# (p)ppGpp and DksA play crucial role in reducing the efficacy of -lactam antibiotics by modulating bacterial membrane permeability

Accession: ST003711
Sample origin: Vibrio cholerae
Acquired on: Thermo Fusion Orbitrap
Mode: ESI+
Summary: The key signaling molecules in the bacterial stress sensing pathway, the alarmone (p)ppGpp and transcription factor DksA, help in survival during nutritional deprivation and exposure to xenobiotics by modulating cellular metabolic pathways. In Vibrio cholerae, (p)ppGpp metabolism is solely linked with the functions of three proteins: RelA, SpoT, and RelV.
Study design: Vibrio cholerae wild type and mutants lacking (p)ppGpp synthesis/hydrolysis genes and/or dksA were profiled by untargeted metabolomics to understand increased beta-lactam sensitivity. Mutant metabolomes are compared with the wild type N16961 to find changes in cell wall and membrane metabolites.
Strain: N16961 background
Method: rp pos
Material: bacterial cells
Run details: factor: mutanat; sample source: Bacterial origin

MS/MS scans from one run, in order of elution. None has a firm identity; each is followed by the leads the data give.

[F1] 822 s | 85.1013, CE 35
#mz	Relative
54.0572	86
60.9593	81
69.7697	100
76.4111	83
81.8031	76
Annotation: The ion is C6H13+. This scan alone may not settle the call. Much of the strong signal is not assigned to this ion. The spectrum may be mixed.

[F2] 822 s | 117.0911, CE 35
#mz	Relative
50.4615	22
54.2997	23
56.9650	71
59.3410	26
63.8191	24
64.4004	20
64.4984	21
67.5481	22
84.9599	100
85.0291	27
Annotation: Tentative composition C6H13O2+. This scan alone may not settle the call. Much of the strong signal is not assigned to this ion. The spectrum may be mixed.

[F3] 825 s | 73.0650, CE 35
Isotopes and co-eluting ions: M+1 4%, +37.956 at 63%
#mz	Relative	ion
51.4993	41
55.0544	100	C4H7+ (loss of H2O)
69.4115	41
73.0651	49	precursor
Annotation: Ion C4H9O+, likely [M+H]+ of C4H8O; structure open. This scan alone may not settle the call.
Ranked candidates for C4H8O [M+H]+: 2-methylpropanal, CC(C)C=O 0.23; Butanone, CCC(C)=O 0.16; Butanal, CCCC=O 0.14; something else 0.47

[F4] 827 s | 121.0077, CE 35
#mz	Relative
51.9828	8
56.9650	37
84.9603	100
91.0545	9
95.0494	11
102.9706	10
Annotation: Reads as calcium adduct ion (CaC4H5N2+). The spectrum may be mixed.

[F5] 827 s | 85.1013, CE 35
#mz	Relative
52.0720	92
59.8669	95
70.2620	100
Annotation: Tentative composition C6H13+. This scan alone may not settle the call. Much of the strong signal is not assigned to this ion. The spectrum may be mixed.

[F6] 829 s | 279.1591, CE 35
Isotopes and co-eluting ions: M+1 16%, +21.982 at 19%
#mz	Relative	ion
57.0702	14	C4H9+
121.0288	5	C7H5O2+
149.0239	100	C8H5O3+
219.0577	5
Annotation: [M+H]+ of C16H22O4; probably Dibutyl phthalate, CCCCOC(=O)c1ccccc1C(=O)OCCCC or a near isomer. Likely class: Benzene and substituted derivatives.
Ranked candidates for C16H22O4 [M+H]+: Dibutyl phthalate, CCCCOC(=O)c1ccccc1C(=O)OCCCC 0.82; Diisobutyl phthalate, CC(C)COC(=O)c1ccccc1C(=O)OCC(C)C 0.06; something else 0.12

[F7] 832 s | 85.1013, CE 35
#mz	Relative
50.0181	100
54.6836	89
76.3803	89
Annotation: Tentative composition C6H13+. This scan alone may not settle the call. Much of the strong signal is not assigned to this ion. The spectrum may be mixed.

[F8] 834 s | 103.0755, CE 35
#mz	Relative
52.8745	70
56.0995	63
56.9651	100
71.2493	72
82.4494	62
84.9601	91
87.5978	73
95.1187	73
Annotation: Ion C5H11O2+, likely [M+H]+ of C5H10O2; structure open. Much of the strong signal is not assigned to this ion. The spectrum may be mixed.

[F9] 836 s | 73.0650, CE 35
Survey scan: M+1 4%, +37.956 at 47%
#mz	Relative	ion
55.0544	100	C4H7+ (loss of H2O)
58.6874	32
62.7714	30
65.6138	33
73.0651	62	precursor
Annotation: Ion C4H9O+, likely [M+H]+ of C4H8O; structure open. This scan alone may not settle the call.
Ranked candidates for C4H8O [M+H]+: Butanone, CCC(C)=O 0.42; 2-methylpropanal, CC(C)C=O 0.10; something else 0.48

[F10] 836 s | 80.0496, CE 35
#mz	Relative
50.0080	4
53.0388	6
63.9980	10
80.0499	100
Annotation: Tentative composition C5H6N+.

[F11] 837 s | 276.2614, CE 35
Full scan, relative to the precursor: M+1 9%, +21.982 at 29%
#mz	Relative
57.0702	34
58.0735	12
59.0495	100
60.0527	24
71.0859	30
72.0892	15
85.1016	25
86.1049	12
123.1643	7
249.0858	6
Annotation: Ion C16H35O3+, likely [M+H]+ of C16H34O3; structure open. What was isolated is the M+1 isotope of that ion.

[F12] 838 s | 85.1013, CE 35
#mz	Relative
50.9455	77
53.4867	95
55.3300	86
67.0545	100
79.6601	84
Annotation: The ion is C6H13+. This scan alone may not settle the call. Much of the strong signal is not assigned to this ion. The spectrum may be mixed.

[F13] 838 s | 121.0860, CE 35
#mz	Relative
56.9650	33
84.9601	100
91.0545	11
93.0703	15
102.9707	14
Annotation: Tentative composition C5H13O3+. This scan alone may not settle the call. Much of the strong signal is not assigned to this ion. The spectrum may be mixed.

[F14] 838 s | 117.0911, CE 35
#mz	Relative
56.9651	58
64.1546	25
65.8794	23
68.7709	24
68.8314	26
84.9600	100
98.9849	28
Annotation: Tentative composition C6H13O2+. Much of the strong signal is not assigned to this ion. The spectrum may be mixed.

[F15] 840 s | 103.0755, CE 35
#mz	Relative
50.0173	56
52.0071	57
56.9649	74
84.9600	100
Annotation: Ion C5H11O2+, likely [M+H]+ of C5H10O2; structure open. Much of the strong signal is not assigned to this ion. The spectrum may be mixed.

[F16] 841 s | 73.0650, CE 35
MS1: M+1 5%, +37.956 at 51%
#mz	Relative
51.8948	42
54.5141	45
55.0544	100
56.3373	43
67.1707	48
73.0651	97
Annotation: The ion is C4H9O+. This scan alone may not settle the call.

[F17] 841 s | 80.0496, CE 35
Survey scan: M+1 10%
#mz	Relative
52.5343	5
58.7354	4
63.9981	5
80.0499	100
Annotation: The ion is C5H6N+. This scan alone may not settle the call.

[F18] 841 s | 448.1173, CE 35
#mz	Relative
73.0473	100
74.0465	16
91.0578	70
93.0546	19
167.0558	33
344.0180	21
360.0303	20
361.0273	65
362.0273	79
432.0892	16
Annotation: Likely metal adduct ion.
